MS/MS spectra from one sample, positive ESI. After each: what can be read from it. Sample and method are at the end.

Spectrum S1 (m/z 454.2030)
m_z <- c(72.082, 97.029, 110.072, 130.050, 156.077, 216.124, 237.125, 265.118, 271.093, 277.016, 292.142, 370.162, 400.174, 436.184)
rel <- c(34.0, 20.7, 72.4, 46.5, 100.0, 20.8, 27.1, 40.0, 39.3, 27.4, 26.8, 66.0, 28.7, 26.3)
ion <- c("C4H10N+", "C5H5O2+", "C5H8N3+", "C5H8NO3+", "C6H10N3O2+", "C10H18NO4+", "C12H17N2O3+", NA, NA, NA, "C15H20N2O4+•", "C16H24N3O7+ (loss of CH8O4)", "C17H26N3O8+ (loss of 3 H2O)", NA)
Call: Tentative composition C17H32N3O11+. tR 160 s.

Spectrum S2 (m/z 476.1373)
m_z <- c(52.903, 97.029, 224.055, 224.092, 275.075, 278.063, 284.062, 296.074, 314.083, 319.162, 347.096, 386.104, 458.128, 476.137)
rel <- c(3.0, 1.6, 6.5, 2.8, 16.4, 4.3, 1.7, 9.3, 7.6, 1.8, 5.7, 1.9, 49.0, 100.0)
ion <- c(NA, NA, NA, "C11H14NO4+", "C9H16NaO8+", NA, NA, "C11H15NNaO7+ (loss of C6H12O6)", NA, NA, "C12H20NaO10+ (loss of C5H7NO3)", NA, "C17H25NNaO12+ (loss of H2O)", "precursor")
Call: Ion C17H27NNaO13+, likely [M+Na]+ of C17H27NO13; structure open. tR 161 s.

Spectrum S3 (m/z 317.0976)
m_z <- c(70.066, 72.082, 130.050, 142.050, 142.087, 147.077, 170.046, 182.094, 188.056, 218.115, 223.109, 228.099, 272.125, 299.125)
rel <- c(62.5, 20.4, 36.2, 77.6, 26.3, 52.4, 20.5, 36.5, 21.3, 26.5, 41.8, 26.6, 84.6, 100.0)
ion <- c("C4H8N+", "C4H10N+", "C5H8NO3+ (loss of C7H9NO5)", "C6H8NO3+ (loss of C6H9NO5)", "C7H12NO2+ (loss of C5H5NO6)", "C5H11N2O3+ (loss of C7H6O5)", "C7H8NO4+ (loss of C5H9NO4)", NA, "C7H10NO5+ (loss of C5H7NO3)", NA, NA, NA, NA, NA)
Call: Tentative composition C12H17N2O8+. The call may need more than this one scan. tR 160 s.

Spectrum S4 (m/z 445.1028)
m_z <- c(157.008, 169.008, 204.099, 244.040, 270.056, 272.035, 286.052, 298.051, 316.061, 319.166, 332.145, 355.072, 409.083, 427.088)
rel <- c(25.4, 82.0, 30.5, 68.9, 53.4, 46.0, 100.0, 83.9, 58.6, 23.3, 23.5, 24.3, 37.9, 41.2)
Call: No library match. Formula: undetermined. Precursor loses 2 H2O to 409.083, C5H7NO3 to 316.061. tR 161 s.

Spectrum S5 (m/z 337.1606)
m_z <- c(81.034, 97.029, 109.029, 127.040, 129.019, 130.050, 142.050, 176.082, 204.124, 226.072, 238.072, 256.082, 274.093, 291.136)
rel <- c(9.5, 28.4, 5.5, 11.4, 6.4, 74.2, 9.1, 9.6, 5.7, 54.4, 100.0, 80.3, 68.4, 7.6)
ion <- c("C5H5O+", "C5H5O2+", "C6H5O2+", "C6H7O3+", "C5H5O4+", "C5H8NO3+", "C6H8NO3+ (loss of C7H17NO5)", NA, "C9H18NO4+ (loss of C4H7NO4)", "C10H12NO5+ (loss of C3H13NO3)", "C11H12NO5+ (loss of C2H13NO3)", "C11H14NO6+ (loss of C2H11NO2)", "C11H16NO7+ (loss of C2H9NO)", NA)
Call: Tentative composition C13H25N2O8+. A better scan would help confirm this. tR 164 s.

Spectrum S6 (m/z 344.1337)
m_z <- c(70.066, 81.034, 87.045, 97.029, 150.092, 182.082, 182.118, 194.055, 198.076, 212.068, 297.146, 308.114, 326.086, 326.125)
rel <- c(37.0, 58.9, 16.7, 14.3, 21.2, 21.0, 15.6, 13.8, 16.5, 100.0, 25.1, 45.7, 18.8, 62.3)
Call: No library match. Formula: undetermined. Precursor loses H2O to 326.125, 2 H2O to 308.114, C6H10O4 to 198.076, C6H10O5 to 182.082. Small ions: 150.092 C9H12NO+, 97.029 C5H5O2+, 87.045 C4H7O2+, 81.034 C5H5O+, 70.066 C4H8N+. Possible markers: 70.066 (proline immonium). tR 160 s.

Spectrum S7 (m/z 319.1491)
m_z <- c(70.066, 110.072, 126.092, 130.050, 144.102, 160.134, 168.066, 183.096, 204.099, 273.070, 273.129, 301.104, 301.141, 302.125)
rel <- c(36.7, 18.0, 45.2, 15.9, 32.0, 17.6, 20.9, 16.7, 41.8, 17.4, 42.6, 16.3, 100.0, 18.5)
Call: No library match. Formula: undetermined. Precursor loses NH3 to 302.125, H2O to 301.141. Small ions: 160.134 C8H18NO2+, 144.102 C7H14NO2+, 130.050 C5H8NO3+, 126.092 C7H12NO+, 110.072 C5H8N3+, 70.066 C4H8N+. Possible markers: 110.072 (histidine immonium), 70.066 (proline immonium). tR 163 s.

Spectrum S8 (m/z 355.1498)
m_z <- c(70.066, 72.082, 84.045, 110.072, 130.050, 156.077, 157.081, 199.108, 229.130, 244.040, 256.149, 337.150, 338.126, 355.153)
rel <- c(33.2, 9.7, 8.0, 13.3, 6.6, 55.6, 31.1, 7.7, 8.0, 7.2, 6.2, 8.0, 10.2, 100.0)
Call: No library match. Formula: undetermined. Precursor loses NH3 to 338.126. Small ions: 156.077 C6H10N3O2+, 130.050 C5H8NO3+, 110.072 C5H8N3+, 84.045 C4H6NO+, 72.082 C4H10N+, 70.066 C4H8N+. Possible markers: 110.072 (histidine immonium), 70.066 (proline immonium). tR 161 s.

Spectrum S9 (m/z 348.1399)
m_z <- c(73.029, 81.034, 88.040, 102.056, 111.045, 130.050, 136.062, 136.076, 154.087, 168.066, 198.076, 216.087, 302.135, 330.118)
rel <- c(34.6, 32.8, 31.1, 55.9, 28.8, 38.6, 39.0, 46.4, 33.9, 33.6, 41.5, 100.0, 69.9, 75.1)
ion <- c("C3H5O2+", "C5H5O+", "C3H6NO2+", "C4H8NO2+", "C6H7O2+", "C5H8NO3+", "C4H10NO4+", "C8H10NO+", "C8H12NO2+ (loss of C5H10N2O6)", "C8H10NO3+ (loss of C5H12N2O5)", "C9H12NO4+ (loss of C4H10N2O4)", "C9H14NO5+ (loss of C4H8N2O3)", "C12H20N3O6+ (loss of CH2O2)", NA)
Call: Tentative composition C13H22N3O8+. tR 162 s.

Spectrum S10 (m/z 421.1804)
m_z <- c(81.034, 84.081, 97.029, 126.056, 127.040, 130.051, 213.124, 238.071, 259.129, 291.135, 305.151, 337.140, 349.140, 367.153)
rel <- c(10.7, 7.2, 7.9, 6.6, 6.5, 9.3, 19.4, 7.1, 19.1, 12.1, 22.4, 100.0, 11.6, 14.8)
ion <- c("C5H5O+", "C5H10N+", "C5H5O2+", "C6H8NO2+", "C6H7O3+", "C5H8NO3+", "C10H17N2O3+", NA, "C11H19N2O5+ (loss of C6H10O5)", "C15H19N2O4+ (loss of C2H10O6)", "C16H21N2O4+ (loss of CH8O6)", "C16H21N2O6+ (loss of CH8O4)", "C17H21N2O6+ (loss of H8O4)", "C17H23N2O7+ (loss of 3 H2O)")
Call: Ion C17H29N2O10+, likely [M+H]+ of C17H28N2O10; structure open. tR 160 s.

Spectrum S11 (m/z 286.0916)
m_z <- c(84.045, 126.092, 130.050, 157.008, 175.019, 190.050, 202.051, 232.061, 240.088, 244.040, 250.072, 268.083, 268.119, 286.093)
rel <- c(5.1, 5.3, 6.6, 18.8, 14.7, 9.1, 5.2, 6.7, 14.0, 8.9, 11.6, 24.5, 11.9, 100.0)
ion <- c("C4H6NO+", "C7H12NO+ (loss of C5H4O6)", "C5H8NO3+ (loss of C7H8O4)", NA, NA, "C10H8NO3+ (loss of C2H8O4)", "C11H8NO3+ (loss of CH8O4)", "C12H10NO4+ (loss of 3 H2O)", "C11H14NO5+ (loss of CH2O2)", NA, "C12H12NO5+ (loss of 2 H2O)", "C12H14NO6+ (loss of H2O)", NA, "precursor")
Call: Tentative composition C12H16NO7+. tR 163 s.

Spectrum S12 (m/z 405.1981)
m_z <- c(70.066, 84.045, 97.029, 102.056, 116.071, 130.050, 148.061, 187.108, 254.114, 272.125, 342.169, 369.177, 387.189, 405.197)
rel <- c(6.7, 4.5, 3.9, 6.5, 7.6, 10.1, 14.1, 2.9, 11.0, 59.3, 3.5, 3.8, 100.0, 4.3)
ion <- c("C4H8N+", "C4H6NO+", NA, "C4H8NO2+", "C5H10NO2+", "C5H8NO3+", "C5H10NO4+", NA, "C11H16N3O4+ (loss of C5H13NO4)", "C11H18N3O5+ (loss of C5H11NO3)", NA, NA, "C16H27N4O7+ (loss of H2O)", "precursor")
Call: Ion C16H29N4O8+, likely [M+H]+ of C16H28N4O8; structure open. tR 160 s.

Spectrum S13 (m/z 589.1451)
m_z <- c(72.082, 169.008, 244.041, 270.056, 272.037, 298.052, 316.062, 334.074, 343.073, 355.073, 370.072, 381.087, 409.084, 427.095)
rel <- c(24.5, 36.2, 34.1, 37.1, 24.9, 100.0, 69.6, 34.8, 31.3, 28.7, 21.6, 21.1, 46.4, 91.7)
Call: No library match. Formula: undetermined. Precursor loses C6H10O5 to 427.095, C6H12O6 to 409.084. Small ions: 72.082 C4H10N+. tR 163 s.

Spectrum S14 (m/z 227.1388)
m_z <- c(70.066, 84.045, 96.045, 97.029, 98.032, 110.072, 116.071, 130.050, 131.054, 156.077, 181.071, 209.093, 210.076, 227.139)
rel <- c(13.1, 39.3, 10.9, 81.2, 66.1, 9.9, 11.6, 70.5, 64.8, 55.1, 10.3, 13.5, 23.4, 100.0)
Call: Tentative composition C11H19N2O3+. This ion alone may not settle the call. tR 163 s.

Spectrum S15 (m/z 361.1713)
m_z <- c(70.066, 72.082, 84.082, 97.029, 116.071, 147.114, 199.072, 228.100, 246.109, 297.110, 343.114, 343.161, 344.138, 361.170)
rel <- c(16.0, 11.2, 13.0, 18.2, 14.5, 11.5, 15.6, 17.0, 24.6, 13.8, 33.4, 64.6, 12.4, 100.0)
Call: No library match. Formula: undetermined. Small ions: 147.114 C6H15N2O2+, 116.071 C5H10NO2+, 97.029 C5H5O2+, 84.082 C5H10N+, 72.082 C4H10N+, 70.066 C4H8N+. Possible markers: 84.082 (lysine or pipecolate immonium), 70.066 (proline immonium). tR 162 s.

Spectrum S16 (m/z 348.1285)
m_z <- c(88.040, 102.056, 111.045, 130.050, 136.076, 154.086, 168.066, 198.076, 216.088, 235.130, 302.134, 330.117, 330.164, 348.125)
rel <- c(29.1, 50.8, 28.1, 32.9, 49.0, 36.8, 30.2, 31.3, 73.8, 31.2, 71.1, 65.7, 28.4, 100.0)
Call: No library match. Formula: undetermined. Precursor loses C5H8O4 to 216.088, C6H12O6 to 168.066. Small ions: 136.076 C8H10NO+, 130.050 C5H8NO3+, 111.045 C6H7O2+, 102.056 C4H8NO2+, 88.040 C3H6NO2+. Possible markers: 136.076 (tyrosine immonium). tR 162 s.

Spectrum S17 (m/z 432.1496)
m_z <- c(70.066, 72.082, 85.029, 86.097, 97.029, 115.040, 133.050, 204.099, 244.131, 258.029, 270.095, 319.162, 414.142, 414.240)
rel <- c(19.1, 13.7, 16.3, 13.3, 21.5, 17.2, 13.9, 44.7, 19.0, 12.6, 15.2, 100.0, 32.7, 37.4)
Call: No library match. Formula: undetermined. Precursor loses H2O to 414.142. Small ions: 115.040 C5H7O3+, 97.029 C5H5O2+, 86.097 C5H12N+, 85.029 C4H5O2+, 72.082 C4H10N+, 70.066 C4H8N+. Possible markers: 70.066 (proline immonium). tR 162 s.

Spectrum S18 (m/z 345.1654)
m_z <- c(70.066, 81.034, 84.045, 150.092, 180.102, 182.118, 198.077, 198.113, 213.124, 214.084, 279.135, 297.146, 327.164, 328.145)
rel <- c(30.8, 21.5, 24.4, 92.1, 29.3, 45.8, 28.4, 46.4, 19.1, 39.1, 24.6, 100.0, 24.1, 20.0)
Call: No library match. Candidate ion formulas, none certain: C15H25N2O7+ (82% of fragment height). If right, neutral C15H24N2O7, [M+H]+. If C15H25N2O7+: assigned ions: 297.146 C14H21N2O5+, 279.135 C14H19N2O4+, 213.124 C10H17N2O3+, 198.113 C10H16NO3+, 198.077 C9H12NO4+, 182.118 C10H16NO2+, 180.102 C10H14NO2+, 150.092 C9H12NO+, 84.045 C4H6NO+, 81.034 C5H5O+, 70.066 C4H8N+. Precursor loses C5H8O4 to 213.124. tR 164 s.

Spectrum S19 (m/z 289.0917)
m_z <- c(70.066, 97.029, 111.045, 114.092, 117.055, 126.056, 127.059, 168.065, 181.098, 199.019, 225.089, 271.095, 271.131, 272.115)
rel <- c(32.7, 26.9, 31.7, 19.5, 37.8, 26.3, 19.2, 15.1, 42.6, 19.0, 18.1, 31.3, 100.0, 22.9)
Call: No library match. Formula: undetermined. Small ions: 126.056 C6H8NO2+, 117.055 C5H9O3+, 114.092 C6H12NO+, 111.045 C6H7O2+, 97.029 C5H5O2+, 70.066 C4H8N+. Possible markers: 70.066 (proline immonium). tR 163 s.

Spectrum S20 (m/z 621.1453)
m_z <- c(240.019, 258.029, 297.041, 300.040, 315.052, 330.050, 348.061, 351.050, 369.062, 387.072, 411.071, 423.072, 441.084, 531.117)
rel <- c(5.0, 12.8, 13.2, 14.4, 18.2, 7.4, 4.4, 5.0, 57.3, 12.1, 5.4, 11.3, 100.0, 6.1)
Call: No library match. Formula: undetermined. Precursor loses C6H12O6 to 441.084, C12H20O10 to 297.041. tR 162 s.

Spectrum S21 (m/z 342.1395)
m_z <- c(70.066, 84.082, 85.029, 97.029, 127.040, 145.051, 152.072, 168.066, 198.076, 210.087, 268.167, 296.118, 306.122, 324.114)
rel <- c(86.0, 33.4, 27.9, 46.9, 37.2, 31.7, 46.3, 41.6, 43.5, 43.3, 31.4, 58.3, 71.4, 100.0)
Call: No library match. Formula: undetermined. Small ions: 168.066 C8H10NO3+, 152.072 C8H10NO2+, 127.040 C6H7O3+, 97.029 C5H5O2+, 85.029 C4H5O2+, 70.066 C4H8N+. Possible markers: 70.066 (proline immonium). tR 161 s.

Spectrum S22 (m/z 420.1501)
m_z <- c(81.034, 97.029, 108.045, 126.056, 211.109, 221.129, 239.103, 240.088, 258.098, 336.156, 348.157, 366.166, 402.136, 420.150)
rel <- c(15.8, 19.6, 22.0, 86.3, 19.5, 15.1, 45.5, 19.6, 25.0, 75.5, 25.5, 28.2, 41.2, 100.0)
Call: Tentative composition C17H26NO11+. tR 162 s.

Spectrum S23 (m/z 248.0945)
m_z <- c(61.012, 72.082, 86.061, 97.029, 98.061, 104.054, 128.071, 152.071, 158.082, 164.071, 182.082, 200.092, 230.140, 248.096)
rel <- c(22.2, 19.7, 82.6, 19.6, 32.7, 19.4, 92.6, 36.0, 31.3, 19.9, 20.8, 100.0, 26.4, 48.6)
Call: Tentative composition C10H16NO6+. The selected precursor is its M+2 isotope peak. tR 162 s.

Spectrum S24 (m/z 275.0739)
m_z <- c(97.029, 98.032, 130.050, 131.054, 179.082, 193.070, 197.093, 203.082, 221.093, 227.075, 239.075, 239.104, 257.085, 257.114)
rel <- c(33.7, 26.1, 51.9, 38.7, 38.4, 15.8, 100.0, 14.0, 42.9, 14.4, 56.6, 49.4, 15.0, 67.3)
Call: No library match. Formula: undetermined. Small ions: 130.050 C5H8NO3+, 97.029 C5H5O2+. tR 161 s.

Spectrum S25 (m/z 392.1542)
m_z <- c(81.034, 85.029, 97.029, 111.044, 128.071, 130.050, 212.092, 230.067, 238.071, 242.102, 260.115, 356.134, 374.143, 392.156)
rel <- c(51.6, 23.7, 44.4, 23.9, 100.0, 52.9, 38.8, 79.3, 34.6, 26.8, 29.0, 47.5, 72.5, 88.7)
ion <- c("C5H5O+", "C4H5O2+", "C5H5O2+", "C6H7O2+", "C6H10NO2+", "C5H8NO3+", "C10H14NO4+ (loss of C6H12O6)", "C9H12NO6+ (loss of C7H14O4)", NA, NA, NA, NA, NA, "precursor")
Call: Tentative composition C16H26NO10+. This ion alone may not settle the call. tR 160 s.

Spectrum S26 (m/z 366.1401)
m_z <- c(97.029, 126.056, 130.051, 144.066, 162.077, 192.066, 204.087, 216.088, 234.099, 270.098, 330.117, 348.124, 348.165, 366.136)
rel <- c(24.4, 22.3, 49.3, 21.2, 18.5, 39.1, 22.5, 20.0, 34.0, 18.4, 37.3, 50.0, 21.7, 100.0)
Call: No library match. Formula: undetermined. Precursor loses C5H8O4 to 234.099. Small ions: 162.077 C6H12NO4+, 144.066 C6H10NO3+, 130.051 C5H8NO3+, 126.056 C6H8NO2+, 97.029 C5H5O2+. tR 163 s.

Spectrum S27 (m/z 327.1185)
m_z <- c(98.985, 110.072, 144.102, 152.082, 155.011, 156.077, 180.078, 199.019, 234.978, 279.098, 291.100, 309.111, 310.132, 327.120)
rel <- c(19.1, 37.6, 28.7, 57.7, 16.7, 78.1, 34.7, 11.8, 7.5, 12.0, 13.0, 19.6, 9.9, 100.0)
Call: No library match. Formula: undetermined. Precursor loses 2 H2O to 291.100. Small ions: 156.077 C6H10N3O2+, 152.082 C7H10N3O+, 144.102 C7H14NO2+, 110.072 C5H8N3+. Possible markers: 110.072 (histidine immonium). tR 161 s.

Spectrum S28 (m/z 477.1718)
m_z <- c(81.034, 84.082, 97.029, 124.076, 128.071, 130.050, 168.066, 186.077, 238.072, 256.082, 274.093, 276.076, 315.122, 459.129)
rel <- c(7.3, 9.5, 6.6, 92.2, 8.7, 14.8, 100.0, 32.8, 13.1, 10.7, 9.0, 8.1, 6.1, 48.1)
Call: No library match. Formula: undetermined. Small ions: 168.066 C8H10NO3+, 130.050 C5H8NO3+, 128.071 C6H10NO2+, 124.076 C7H10NO+, 97.029 C5H5O2+, 84.082 C5H10N+, 81.034 C5H5O+. tR 161 s.

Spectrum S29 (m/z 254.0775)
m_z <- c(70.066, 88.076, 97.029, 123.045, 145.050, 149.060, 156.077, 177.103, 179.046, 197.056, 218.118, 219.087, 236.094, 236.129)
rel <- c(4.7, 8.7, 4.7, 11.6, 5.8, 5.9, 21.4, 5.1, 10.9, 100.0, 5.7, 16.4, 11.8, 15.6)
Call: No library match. Candidate ion formulas, none certain: C10H12N3O5+ (61% of fragment height). Precursor loses C2H5NO2 to 179.046. Small ions: 156.077 C6H10N3O2+, 123.045 C7H7O2+, 88.076 C4H10NO+. tR 162 s.

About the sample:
Source given for the study: cereal vinegar sediment (food)
Mass spectrometer: Q Exactive HF-X
Run details: material: cereal vinegar sediment; extract: 80% methanol; method: positive mode, HSS T3, Q Exactive HF-X
Dataset: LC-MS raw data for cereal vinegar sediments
